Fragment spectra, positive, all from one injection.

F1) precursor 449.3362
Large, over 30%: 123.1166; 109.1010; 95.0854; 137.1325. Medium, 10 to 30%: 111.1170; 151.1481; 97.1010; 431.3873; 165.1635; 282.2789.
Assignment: By mass alone: 137.1325 C10H17+, 111.1170 C8H15+, 97.1010 C7H13+. Formula candidates: C26H45N2O4+ (95% of fragment height). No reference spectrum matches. RT = 38.0 min

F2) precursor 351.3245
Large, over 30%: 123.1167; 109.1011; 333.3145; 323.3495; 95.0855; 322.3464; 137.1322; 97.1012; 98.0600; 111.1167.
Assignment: Ion formula C23H43O2+; adduct and structure open. This scan alone may not settle the call. RT = 38.1 min.
Peak assignments: 333.3145 C23H41O+ (H2O lost); 137.1322 C10H17+; 123.1167 C9H15+; 111.1167 C8H15+; 109.1011 C8H13+; 97.1012 C7H13+; 95.0855 C7H11+

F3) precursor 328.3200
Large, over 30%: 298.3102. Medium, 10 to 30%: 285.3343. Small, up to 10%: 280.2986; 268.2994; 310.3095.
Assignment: C20H42NO2+; most likely C20H41NO2 as [M+H]+. No structure assigned. RT = 38.2 min.
Structure candidates for C20H41NO2 [M+H]+, most likely first: NAE 18:0, CCCCCCCCCCCCCCCCCC(=O)NCCO (0.23); N,N-Dimethylsphingosine, CCCCCCCCCCCCCC=CC(O)C(CO)N(C)C (0.03); not listed (0.74)
Peak assignments: 310.3095 C20H40NO+ (H2O lost); 298.3102 C19H40NO+ (CH2O lost); 280.2986 C19H38N+ (CH4O2 lost); 268.2994 C18H38N+ (C2H4O2 lost)

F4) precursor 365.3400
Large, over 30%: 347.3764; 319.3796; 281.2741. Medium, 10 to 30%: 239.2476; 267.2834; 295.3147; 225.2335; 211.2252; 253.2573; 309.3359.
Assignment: Ion formula C24H45O2+; adduct and structure open. This scan alone may not settle the call. Much of the strong signal is not assigned to this ion. RT = 38.3 min

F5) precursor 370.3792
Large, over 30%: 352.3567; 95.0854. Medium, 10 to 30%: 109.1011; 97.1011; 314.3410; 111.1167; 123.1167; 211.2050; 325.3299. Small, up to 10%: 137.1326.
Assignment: By mass alone: 137.1326 C10H17+, 111.1167 C8H15+, 97.1011 C7H13+. No confident formula. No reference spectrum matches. RT = 38.3 min

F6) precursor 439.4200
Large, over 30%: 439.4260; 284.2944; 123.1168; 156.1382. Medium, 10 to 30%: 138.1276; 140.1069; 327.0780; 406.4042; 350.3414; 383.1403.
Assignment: Tentatively CCCCCCCCCCCCCCCCCC(=O)NC1CC(C)(C)N(O)C(C)(C)C1 or a related isomer (C27H54N2O2, [M+H]+). RT = 38.4 min.
Structure candidates for C27H54N2O2 [M+H]+, most likely first: CCCCCCCCCCCCCCCCCC(=O)NC1CC(C)(C)N(O)C(C)(C)C1 (0.37); not listed (0.63)
Peak assignments: 439.4260 precursor; 350.3414 C23H44NO+ (C4H11NO lost); 284.2944 C18H38NO+; 156.1382 C9H18NO+; 140.1069 C8H14NO+; 138.1276 C9H16N+; 123.1168 C9H15+

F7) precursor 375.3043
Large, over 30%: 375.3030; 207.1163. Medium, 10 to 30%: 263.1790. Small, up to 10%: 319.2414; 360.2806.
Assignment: Ion formula probably C28H39+. RT = 38.7 min.
Peak assignments: 375.3030 precursor; 319.2414 C24H31+ (C4H8 lost); 263.1790 C20H23+; 207.1163 C16H15+

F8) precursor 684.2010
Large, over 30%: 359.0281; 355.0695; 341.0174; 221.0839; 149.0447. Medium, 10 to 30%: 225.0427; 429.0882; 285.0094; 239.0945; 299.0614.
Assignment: Likely siloxane background ion. RT = 38.8 min

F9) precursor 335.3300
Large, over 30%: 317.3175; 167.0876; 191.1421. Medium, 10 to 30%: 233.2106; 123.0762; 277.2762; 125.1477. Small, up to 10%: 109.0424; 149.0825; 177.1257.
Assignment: Ion formula C23H43O+; adduct and structure open. This scan alone may not settle the call. RT = 38.8 min

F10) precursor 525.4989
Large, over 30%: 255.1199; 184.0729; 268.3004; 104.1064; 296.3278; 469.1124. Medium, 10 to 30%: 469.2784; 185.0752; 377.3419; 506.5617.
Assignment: By mass alone: 104.1064 C5H14NO+. Commonly read as 104.1064 (choline), though other structures fit. No confident formula. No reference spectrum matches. RT = 38.9 min

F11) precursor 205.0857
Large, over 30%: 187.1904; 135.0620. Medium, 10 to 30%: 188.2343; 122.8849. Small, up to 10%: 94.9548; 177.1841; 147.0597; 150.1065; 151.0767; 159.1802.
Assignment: Ion formula C12H13O3+; adduct and structure open. This scan alone may not settle the call. Much of the strong signal is not assigned to this ion. RT = 39.0 min

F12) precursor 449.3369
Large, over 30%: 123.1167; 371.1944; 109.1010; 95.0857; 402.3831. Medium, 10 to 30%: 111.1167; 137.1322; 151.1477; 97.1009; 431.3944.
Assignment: By mass alone: 111.1167 C8H15+, 97.1009 C7H13+, 95.0857 C7H11+. No confident formula. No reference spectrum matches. RT = 39.1 min

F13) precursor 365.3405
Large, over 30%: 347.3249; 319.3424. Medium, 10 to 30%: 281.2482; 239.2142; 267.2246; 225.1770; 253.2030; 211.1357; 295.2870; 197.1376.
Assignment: Ion formula C24H45O2+; adduct and structure open. This scan alone may not settle the call. Much of the strong signal is not assigned to this ion. RT = 39.2 min

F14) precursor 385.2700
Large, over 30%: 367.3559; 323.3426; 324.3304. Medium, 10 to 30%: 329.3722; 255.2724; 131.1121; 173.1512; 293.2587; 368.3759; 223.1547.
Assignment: Ion formula C25H37O3+; adduct and structure open. This scan alone may not settle the call. RT = 39.3 min

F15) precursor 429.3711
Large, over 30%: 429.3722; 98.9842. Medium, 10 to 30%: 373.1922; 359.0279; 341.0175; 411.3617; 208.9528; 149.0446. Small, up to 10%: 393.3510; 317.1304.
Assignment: C29H49O2+; most likely C29H48O2 as [M+H]+. No structure assigned. RT = 39.3 min

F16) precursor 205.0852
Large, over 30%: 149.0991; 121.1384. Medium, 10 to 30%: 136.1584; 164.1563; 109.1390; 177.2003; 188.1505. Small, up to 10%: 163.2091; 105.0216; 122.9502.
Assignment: Ion formula C12H13O3+; adduct and structure open. This scan alone may not settle the call. Much of the strong signal is not assigned to this ion. RT = 40.0 min

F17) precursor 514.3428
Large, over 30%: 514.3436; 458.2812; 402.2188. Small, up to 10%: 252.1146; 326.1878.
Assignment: Neutral losses: C4H8 to 458.2812. Formula candidates: C33H44N3O2+ (100% of fragment height). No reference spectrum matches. RT = 40.1 min

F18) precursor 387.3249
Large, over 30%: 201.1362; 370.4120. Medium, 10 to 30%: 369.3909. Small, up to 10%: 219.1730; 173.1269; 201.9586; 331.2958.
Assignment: Ion formula C24H44NaO2+; adduct and structure open. Another ion of the same compound would help confirm this. Much of the strong signal is not assigned to this ion. RT = 40.3 min

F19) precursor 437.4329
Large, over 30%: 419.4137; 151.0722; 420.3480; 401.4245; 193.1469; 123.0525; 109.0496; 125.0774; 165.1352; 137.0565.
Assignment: Ion formula probably C29H57O2+. This scan alone may not settle the call. Much of the strong signal is not assigned to this ion. RT = 40.4 min

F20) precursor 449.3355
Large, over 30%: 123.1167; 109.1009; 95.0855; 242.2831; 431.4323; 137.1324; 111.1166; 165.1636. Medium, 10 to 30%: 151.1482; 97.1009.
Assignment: By mass alone: 151.1482 C11H19+, 111.1166 C8H15+, 97.1009 C7H13+. Formula candidates: C26H45N2O4+ (86% of fragment height). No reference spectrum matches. RT = 40.5 min

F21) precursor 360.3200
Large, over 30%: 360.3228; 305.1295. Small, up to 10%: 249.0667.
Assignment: Ion formula probably C22H43NNaO+. Another ion of the same compound would help confirm this. RT = 40.5 min

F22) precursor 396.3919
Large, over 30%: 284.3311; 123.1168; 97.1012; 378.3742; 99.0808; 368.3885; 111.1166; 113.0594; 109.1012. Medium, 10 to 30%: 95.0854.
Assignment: By mass alone: 111.1166 C8H15+, 109.1012 C8H13+, 97.1012 C7H13+. Formula candidates: C24H50N3O+ (71% of fragment height). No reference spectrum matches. RT = 40.5 min

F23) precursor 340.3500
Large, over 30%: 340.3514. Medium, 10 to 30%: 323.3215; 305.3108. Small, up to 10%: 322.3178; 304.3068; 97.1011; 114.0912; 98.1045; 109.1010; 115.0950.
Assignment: By mass alone: 97.1011 C7H13+. No confident formula. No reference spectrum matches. RT = 40.6 min

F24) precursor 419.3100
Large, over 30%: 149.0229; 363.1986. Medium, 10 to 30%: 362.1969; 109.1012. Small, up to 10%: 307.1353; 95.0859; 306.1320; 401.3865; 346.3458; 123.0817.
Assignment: Tentatively Diisononyl phthalate, CC(C)CCCCCCOC(=O)c1ccccc1C(=O)OCCCCCCC(C)C or a related isomer (C26H42O4, [M+H]+). This scan alone may not settle the call. RT = 40.7 min.
Structure candidates for C26H42O4 [M+H]+, most likely first: Diisononyl phthalate, CC(C)CCCCCCOC(=O)c1ccccc1C(=O)OCCCCCCC(C)C (0.52); Octyl decyl phthalate, CCCCCCCCCCOC(=O)c1ccccc1C(=O)OCCCCCCCC (0.03); Dinonyl phthalate, CCCCCCCCCOC(=O)c1ccccc1C(=O)OCCCCCCCCC (0.03); not listed (0.42)
Peak assignments: 149.0229 C8H5O3+; 123.0817 C8H11O+; 109.1012 C8H13+; 95.0859 C7H11+

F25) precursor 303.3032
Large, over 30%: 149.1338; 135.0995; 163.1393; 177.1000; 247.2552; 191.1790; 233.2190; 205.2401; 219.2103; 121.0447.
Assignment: Ion formula probably C22H39+. This scan alone may not settle the call. Much of the strong signal is not assigned to this ion. RT = 40.8 min

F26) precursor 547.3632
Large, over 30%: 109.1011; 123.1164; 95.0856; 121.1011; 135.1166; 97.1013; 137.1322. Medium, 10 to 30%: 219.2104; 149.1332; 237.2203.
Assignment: By mass alone: 149.1332 C11H17+, 97.1013 C7H13+, 95.0856 C7H11+. No confident formula. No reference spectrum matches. RT = 40.9 min

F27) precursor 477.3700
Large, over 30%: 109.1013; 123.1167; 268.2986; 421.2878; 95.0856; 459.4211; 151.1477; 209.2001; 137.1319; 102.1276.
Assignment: By mass alone: 109.1013 C8H13+, 102.1276 C6H16N+, 95.0856 C7H11+. Formula candidates: C28H49N2O4+ (81% of fragment height). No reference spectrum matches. RT = 40.9 min

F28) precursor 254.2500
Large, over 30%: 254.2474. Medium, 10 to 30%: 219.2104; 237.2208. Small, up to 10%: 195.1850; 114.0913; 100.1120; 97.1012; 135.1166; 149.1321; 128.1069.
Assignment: Ion formula probably C16H32NO+. This scan alone may not settle the call. RT = 41.0 min.
Peak assignments: 254.2474 precursor; 237.2208 C16H29O+ (NH3 lost); 219.2104 C16H27+ (H2O + NH3 lost); 135.1166 C10H15+; 128.1069 C7H14NO+; 114.0913 C6H12NO+; 100.1120 C6H14N+; 97.1012 C7H13+

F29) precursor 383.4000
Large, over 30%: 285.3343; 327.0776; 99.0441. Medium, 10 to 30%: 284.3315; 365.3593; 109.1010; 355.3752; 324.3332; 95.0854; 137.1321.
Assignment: No confident formula. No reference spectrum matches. RT = 41.1 min

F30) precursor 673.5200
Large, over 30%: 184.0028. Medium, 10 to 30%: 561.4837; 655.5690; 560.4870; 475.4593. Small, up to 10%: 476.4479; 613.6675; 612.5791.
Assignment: Ion formula probably C37H74N2O6P+. This scan alone may not settle the call. RT = 41.2 min

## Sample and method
Organism or sample type: Homo sapiens
Instrument: LTQ Orbitrap Velos
Study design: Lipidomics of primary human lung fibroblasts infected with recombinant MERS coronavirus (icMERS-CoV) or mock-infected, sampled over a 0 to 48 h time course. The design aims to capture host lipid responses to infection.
Sample: time: 24 h; method: lipidomics LC-MS/MS, HSST3 column, positive mode; material: primary lung fibroblasts; treatment: icMERS-CoV infection
Project: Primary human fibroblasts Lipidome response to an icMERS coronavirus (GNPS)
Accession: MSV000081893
